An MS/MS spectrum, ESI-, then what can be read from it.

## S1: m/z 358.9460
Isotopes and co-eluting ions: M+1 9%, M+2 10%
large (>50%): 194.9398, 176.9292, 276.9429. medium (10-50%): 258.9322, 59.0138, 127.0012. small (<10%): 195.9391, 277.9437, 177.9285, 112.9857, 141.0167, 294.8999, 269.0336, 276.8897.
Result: Reads as inorganic or metal-containing ion. Estimated probability 0.80. Eluted at 114 s. Energy setting: 30.

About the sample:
Source: Homo sapiens
Instrument: Thermo Q Exactive Orbitrap
Clinical group: healthy control
Material: blood serum
Sample: sample source: Blood serum; treatment: C; chromatography: Reversed phase; ACQUITY UPLC BEH C18 (50 x 2.1 mm, 1.7 µm)
Study: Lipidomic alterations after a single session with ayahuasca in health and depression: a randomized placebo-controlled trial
